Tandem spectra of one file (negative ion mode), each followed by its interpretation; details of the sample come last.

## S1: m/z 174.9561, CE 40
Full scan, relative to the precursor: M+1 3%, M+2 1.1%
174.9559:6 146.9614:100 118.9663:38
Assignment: Likely calcium adduct ion: CaC3H3O6-. A better scan would help confirm this. (p = 0.87). Eluted at 888 s.

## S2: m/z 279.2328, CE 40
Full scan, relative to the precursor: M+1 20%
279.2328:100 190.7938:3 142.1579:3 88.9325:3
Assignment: Best ion formula, uncertain: C18H31O2-. Eluted at 887 s.

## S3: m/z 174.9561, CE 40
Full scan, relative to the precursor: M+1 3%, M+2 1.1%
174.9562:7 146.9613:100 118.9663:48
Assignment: Reads as inorganic or metal-containing ion. (p = 0.65). Eluted at 885 s.

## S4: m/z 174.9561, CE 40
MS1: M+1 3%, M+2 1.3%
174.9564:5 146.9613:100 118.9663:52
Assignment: Reads as inorganic or metal-containing ion. (p = 0.65). Eluted at 898 s.

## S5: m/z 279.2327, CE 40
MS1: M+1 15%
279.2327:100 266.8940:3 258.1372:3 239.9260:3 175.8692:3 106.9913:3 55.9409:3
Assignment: Best ion formula, uncertain: C18H31O2-. Eluted at 897 s.

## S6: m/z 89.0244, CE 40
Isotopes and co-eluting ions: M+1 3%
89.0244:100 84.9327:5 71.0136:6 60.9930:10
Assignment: Ion C3H5O3-, likely [M-H]- of C3H6O3; structure open. (p = 0.80). Eluted at 888 s.
Peak formulas, by exact mass: m/z 60.9930 CHO3- (C2H4 lost) | m/z 71.0136 C3H3O2- (H2O lost) | m/z 89.0244 precursor
Chance of each structure for C3H6O3 [M-H]-: 3-methyloxirane-2,2-diol, CC1OC1(O)O (30%) | Dihydroxyacetone, O=C(CO)CO (11%) | Lactic acid, CC(O)C(=O)O (10%) | none of these (49%)

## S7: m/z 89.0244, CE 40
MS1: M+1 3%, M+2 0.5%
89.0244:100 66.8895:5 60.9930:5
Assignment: Composition C3H5O3-; not identified further. A better scan would help confirm this. (p = 0.96). Eluted at 891 s.
Peak formulas, by exact mass: m/z 60.9930 CHO3- (C2H4 lost) | m/z 89.0244 precursor
Chance of each structure for C3H6O3 [M-H]-: monoethyl carbonate, CCOC(=O)O (31%) | 2-hydroperoxypropanal, CC(C=O)OO (10%) | Methoxyacetic acid, COCC(=O)O (6%) | Glyceraldehyde, O=CC(O)CO (3%) | none of these (50%)

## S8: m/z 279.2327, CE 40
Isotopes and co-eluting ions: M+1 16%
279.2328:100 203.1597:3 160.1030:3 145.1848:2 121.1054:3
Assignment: Best ion formula, uncertain: C18H31O2-. Eluted at 890 s.

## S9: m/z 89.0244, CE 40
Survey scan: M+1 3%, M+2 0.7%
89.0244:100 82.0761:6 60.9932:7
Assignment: Tentatively Dihydroxyacetone, O=C(CO)CO or a related isomer (C3H6O3, [M-H]-). A better scan would help confirm this. (p = 0.54). Eluted at 900 s.
Peak formulas, by exact mass: m/z 60.9932 CHO3- (C2H4 lost) | m/z 89.0244 precursor
Chance of each structure for C3H6O3 [M-H]-: Dihydroxyacetone, O=C(CO)CO (44%) | 3-methyloxirane-2,2-diol, CC1OC1(O)O (9%) | Lactic acid, CC(O)C(=O)O (5%) | none of these (42%)

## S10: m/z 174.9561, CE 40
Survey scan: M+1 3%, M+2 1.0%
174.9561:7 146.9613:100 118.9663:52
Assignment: Reads as inorganic or metal-containing ion. (p = 0.65). Eluted at 891 s.

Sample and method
Species: Mus musculus
Acquired on: Thermo Q Exactive HF hybrid Orbitrap
Sample metadata: material: brown adipose tissue; time: 2 days; method: negative mode, BEH C18; treatment: cold exposure 4 C; genotype: wild type
Dataset: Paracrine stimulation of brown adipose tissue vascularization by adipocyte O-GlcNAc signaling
